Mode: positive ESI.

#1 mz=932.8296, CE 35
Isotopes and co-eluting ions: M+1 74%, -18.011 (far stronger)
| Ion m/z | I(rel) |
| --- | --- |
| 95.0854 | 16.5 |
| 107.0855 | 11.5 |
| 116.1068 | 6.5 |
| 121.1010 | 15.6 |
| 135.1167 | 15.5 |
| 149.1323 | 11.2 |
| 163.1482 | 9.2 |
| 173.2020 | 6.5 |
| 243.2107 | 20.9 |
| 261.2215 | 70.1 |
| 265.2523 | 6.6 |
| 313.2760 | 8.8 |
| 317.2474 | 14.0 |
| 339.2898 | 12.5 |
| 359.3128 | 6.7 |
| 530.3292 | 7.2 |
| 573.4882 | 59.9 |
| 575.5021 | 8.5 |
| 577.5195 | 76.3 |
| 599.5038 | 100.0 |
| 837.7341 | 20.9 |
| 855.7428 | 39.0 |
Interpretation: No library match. Formula: undetermined. By mass alone: 163.1482 C12H19+, 149.1323 C11H17+, 135.1167 C10H15+, 121.1010 C9H13+, 116.1068 C6H14NO+, 107.0855 C8H11+, 95.0854 C7H11+. RT = 12.2 min

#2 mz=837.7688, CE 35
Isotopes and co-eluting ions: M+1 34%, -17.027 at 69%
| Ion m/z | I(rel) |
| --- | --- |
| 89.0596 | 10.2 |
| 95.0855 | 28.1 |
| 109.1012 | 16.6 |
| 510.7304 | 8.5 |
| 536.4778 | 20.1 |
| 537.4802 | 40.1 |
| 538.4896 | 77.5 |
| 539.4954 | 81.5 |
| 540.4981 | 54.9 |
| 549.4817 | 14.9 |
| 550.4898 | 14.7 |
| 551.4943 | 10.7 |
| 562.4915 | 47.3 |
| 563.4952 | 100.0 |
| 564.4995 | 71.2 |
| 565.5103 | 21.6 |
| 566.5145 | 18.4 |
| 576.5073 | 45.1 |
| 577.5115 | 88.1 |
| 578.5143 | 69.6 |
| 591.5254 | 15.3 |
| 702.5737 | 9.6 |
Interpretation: Composition C51H101N2O6+; not identified further. This ion alone may not settle the call. RT = 12.2 min

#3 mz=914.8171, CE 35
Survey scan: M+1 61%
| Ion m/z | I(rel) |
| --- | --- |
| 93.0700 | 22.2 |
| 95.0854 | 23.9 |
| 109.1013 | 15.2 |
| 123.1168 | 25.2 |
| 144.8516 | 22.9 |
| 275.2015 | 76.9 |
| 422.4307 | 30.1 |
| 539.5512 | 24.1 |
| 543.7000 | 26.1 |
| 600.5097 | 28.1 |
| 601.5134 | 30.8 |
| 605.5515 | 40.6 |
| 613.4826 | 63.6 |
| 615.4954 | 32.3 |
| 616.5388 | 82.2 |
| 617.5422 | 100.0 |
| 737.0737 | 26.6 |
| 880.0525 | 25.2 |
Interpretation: Composition C58H108NO6+; not identified further. RT = 12.2 min

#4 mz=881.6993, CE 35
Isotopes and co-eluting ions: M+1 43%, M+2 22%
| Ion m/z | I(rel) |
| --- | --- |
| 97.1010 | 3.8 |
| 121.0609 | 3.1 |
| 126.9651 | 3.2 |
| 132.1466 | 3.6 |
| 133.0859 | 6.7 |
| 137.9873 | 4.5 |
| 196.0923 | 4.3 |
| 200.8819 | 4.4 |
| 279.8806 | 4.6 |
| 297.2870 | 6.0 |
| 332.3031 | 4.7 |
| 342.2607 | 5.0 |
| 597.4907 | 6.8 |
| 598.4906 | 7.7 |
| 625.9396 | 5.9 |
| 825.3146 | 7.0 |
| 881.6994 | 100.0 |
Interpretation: Composition C54H98KO6+; not identified further. This ion alone may not settle the call. RT = 12.3 min

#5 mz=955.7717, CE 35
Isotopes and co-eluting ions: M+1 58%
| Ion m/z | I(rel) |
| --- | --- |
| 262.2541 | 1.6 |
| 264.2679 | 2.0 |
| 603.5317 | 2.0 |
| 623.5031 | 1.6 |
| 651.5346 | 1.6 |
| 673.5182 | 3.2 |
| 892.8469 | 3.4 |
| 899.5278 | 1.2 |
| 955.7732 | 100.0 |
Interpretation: Ion formula probably C61H104NaO6+. Class: Glycerolipids. Confidence 0.89. RT = 12.3 min.
Peak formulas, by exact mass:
- 603.5317: C37H72NaO4+
- 623.5031: C41H67O4+
- 651.5346: C43H71O4+
- 955.7732: precursor

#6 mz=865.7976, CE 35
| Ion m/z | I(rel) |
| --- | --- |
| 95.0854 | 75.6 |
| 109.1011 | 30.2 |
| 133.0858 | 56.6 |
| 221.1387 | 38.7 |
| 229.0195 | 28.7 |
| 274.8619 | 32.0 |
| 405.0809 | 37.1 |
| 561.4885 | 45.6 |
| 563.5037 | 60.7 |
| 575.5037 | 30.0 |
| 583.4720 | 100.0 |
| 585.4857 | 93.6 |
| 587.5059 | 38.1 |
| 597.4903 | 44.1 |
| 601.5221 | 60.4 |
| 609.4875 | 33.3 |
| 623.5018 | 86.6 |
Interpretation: Composition C53H105N2O6+; not identified further. This ion alone may not settle the call. The spectrum may be mixed. RT = 12.3 min

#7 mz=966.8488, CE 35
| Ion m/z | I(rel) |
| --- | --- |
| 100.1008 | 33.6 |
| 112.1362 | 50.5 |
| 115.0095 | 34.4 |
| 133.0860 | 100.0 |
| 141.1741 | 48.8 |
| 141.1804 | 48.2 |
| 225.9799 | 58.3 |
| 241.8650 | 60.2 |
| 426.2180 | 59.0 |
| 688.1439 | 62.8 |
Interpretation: Ion C62H112NO6+, likely [M+NH4]+ of C62H108O6; structure open. Much of the strong signal is not assigned to this ion. RT = 12.3 min

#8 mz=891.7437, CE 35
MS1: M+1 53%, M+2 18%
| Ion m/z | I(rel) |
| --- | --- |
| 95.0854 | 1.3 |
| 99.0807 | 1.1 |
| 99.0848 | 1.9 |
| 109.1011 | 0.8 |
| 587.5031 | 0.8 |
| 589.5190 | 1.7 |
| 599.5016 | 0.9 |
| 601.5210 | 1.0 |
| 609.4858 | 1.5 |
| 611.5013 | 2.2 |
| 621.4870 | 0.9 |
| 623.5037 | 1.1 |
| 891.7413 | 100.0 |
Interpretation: Ion formula probably C56H100NaO6+. RT = 12.3 min.
Peak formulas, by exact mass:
- 95.0854: C7H11+
- 99.0807: C6H11O+
- 109.1011: C8H13+
- 587.5031: C38H67O4+
- 589.5190: C38H69O4+
- 601.5210: C39H69O4+
- 621.4870: C39H66NaO4+
- 623.5037: C41H67O4+
- 891.7413: precursor

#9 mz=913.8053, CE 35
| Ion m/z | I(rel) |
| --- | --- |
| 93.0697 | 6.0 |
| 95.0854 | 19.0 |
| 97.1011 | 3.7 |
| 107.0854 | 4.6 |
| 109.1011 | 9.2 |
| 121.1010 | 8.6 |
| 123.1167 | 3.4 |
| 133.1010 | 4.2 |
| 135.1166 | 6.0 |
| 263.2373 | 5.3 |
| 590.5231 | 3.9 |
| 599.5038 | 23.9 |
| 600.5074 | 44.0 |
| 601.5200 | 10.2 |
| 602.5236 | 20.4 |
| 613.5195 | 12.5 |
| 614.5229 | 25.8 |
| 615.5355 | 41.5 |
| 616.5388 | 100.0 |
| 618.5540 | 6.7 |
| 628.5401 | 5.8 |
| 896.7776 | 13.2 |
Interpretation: Composition C58H106NO6+; not identified further. What was isolated is the M+1 isotope of that ion. RT = 12.3 min

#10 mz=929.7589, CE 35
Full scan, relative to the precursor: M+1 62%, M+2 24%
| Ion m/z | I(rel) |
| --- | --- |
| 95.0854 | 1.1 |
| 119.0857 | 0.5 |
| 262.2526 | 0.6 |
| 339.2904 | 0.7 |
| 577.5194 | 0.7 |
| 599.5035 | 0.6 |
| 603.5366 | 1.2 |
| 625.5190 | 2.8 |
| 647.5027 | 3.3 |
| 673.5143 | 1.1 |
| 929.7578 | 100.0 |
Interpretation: Ion formula probably C59H102NaO6+. RT = 12.3 min.
Peak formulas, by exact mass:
- 95.0854: C7H11+
- 119.0857: C9H11+
- 339.2904: C21H39O3+
- 577.5194: C37H69O4+
- 599.5035: C39H67O4+
- 603.5366: C39H71O4+
- 625.5190: C41H69O4+
- 673.5143: C43H70NaO4+
- 929.7578: precursor

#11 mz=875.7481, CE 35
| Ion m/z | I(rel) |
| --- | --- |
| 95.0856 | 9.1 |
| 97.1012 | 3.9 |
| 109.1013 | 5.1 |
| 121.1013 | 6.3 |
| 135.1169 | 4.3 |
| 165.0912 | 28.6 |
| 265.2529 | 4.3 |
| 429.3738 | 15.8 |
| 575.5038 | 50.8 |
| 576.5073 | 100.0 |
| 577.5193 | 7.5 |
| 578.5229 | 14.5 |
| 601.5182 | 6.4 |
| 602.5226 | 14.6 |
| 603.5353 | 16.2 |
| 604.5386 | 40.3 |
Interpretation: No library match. Formula: undetermined. By mass alone: 165.0912 C10H13O2+, 121.1013 C9H13+, 109.1013 C8H13+, 95.0856 C7H11+. The spectrum may be mixed. RT = 12.3 min

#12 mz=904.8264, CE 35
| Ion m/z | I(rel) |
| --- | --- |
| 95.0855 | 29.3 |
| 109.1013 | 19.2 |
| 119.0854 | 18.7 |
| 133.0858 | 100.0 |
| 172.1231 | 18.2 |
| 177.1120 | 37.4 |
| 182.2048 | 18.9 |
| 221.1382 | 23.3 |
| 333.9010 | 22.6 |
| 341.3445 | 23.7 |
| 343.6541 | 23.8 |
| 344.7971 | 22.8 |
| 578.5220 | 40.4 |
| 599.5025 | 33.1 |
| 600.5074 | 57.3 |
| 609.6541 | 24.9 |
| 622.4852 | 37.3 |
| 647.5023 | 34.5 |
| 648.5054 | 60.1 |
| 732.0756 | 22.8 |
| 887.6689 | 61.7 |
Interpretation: Composition C57H108NO6+; not identified further. What was isolated is the M+2 isotope of that ion. The spectrum may be mixed. RT = 12.3 min

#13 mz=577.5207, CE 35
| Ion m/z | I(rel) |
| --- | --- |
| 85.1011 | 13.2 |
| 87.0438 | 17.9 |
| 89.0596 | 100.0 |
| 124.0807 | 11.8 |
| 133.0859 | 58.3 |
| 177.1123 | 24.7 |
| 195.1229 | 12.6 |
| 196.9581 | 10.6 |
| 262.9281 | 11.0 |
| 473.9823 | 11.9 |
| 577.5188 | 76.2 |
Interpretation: Composition C37H69O4+; not identified further. Class: Glycerolipids. A better scan would help confirm this. Confidence 0.97. The spectrum may be mixed. RT = 12.4 min.
Peak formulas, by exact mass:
- 85.1011: C6H13+
- 87.0438: C4H7O2+
- 577.5188: precursor

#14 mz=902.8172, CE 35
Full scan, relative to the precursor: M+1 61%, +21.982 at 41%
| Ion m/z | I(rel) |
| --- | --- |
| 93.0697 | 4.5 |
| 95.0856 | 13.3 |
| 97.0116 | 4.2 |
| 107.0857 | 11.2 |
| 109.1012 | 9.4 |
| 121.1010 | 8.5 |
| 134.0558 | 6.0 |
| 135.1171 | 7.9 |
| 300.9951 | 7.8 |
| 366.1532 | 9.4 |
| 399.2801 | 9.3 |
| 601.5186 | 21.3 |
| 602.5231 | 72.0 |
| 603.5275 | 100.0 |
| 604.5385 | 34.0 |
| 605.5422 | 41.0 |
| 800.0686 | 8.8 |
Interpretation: Composition C57H108NO6+; not identified further. A better scan would help confirm this. RT = 12.4 min

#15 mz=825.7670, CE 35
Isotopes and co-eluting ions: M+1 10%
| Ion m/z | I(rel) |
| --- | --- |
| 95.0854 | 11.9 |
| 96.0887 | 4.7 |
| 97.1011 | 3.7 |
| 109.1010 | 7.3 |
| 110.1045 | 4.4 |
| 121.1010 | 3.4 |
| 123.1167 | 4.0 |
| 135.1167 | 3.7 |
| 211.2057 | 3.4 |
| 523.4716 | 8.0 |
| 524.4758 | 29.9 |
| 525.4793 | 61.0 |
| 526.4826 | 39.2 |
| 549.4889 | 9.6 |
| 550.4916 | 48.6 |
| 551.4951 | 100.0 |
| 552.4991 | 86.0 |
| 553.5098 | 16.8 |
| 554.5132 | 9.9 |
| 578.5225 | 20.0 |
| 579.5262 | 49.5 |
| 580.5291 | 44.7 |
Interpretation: Composition C50H101N2O6+; not identified further. This ion alone may not settle the call. RT = 12.4 min

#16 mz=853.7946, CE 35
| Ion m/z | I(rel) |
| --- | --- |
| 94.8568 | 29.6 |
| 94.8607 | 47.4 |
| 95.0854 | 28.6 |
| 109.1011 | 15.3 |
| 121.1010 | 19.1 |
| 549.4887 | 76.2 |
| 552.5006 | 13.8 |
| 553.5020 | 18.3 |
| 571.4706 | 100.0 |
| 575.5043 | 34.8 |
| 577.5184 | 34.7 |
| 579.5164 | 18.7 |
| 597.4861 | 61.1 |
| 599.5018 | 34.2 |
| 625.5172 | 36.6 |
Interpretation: Ion formula probably C52H105N2O6+. This ion alone may not settle the call. The spectrum may be mixed. RT = 12.4 min

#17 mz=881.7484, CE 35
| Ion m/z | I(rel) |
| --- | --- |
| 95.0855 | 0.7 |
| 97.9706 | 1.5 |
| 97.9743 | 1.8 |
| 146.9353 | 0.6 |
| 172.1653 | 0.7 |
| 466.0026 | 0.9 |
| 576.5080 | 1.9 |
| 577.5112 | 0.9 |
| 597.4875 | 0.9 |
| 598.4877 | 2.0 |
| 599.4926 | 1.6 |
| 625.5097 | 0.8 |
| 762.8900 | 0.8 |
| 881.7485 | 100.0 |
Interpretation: Ion formula probably C55H100NaO6+. What was isolated is the M+2 isotope of that ion. RT = 12.4 min

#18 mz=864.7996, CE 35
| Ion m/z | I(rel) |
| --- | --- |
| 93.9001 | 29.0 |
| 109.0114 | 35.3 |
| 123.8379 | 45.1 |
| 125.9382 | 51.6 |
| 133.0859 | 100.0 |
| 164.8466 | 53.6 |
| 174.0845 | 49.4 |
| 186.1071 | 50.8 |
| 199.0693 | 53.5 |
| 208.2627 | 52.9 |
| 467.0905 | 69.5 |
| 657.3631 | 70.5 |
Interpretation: Composition C54H106NO6+; not identified further. A better scan would help confirm this. Much of the strong signal is not assigned to this ion. RT = 12.4 min

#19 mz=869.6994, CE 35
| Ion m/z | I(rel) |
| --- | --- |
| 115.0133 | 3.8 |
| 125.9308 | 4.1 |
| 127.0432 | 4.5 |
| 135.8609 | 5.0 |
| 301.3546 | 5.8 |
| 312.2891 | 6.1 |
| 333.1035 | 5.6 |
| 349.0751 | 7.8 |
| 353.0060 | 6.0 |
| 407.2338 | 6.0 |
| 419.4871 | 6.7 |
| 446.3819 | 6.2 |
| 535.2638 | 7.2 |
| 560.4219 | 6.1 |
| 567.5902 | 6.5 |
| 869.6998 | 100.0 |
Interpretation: Composition C53H98KO6+; not identified further. This ion alone may not settle the call. RT = 12.4 min

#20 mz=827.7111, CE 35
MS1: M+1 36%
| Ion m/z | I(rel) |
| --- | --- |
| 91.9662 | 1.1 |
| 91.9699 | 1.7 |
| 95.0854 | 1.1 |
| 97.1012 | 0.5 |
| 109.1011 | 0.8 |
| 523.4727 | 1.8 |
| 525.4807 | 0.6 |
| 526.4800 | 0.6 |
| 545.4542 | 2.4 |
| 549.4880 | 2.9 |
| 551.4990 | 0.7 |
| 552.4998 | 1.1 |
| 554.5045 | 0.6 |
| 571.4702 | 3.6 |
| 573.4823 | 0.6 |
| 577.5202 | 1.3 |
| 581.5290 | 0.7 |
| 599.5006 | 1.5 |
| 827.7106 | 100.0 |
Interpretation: Ion C51H96NaO6+, likely [M+Na]+ of C51H96O6; structure open. Class: Glycerolipids. Confidence 0.85. RT = 12.4 min.
Peak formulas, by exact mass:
- 95.0854: C7H11+
- 97.1012: C7H13+
- 109.1011: C8H13+
- 523.4727: C33H63O4+
- 549.4880: C35H65O4+
- 551.4990: C33H68NaO4+
- 571.4702: C35H64NaO4+
- 577.5202: C37H69O4+
- 599.5006: C37H68NaO4+
- 827.7106: precursor

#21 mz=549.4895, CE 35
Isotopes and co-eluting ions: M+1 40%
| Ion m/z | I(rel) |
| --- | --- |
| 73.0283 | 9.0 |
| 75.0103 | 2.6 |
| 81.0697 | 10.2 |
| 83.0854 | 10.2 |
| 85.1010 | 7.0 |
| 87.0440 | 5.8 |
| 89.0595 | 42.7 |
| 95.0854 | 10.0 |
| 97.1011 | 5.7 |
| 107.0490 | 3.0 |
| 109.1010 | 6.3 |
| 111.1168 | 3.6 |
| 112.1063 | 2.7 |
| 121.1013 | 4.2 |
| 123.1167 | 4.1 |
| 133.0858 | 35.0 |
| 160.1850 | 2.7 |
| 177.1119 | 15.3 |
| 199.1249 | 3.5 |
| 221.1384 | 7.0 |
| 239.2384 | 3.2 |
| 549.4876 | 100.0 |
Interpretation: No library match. Formula: undetermined. By mass alone: 133.0858 C6H13O3+, 123.1167 C9H15+, 121.1013 C9H13+, 111.1168 C8H15+, 109.1010 C8H13+, 107.0490 C7H7O+, 97.1011 C7H13+, 95.0854 C7H11+, 89.0595 C4H9O2+, 87.0440 C4H7O2+, 85.1010 C6H13+, 83.0854 C6H11+, 81.0697 C6H9+, 73.0283 C3H5O2+. Commonly read as 133.0858 (polyethylene glycol unit), 89.0595 (polyethylene glycol unit), though other structures fit. RT = 12.4 min

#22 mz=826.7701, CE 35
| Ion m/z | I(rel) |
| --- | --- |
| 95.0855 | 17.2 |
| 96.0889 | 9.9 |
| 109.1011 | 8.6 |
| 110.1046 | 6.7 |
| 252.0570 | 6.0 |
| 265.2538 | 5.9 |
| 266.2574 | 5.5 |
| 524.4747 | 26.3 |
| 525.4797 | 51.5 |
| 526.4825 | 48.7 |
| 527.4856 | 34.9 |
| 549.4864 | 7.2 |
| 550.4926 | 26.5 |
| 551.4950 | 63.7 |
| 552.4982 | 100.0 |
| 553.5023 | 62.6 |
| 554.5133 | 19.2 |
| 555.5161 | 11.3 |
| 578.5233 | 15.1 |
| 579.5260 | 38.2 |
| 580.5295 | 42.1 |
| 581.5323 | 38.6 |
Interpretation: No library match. Formula: undetermined. By mass alone: 109.1011 C8H13+, 95.0855 C7H11+. RT = 12.4 min

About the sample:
Organism: Homo sapiens
MS platform: Obitrap ID-X Tribrid
Sample metadata: material: tibial bone; time: 2-10 days (fresh, pre-placement); decomposition stage: Fresh; method: reversed-phase C18, positive ESI, lipidomics; clinical group: deceased body donor
Title: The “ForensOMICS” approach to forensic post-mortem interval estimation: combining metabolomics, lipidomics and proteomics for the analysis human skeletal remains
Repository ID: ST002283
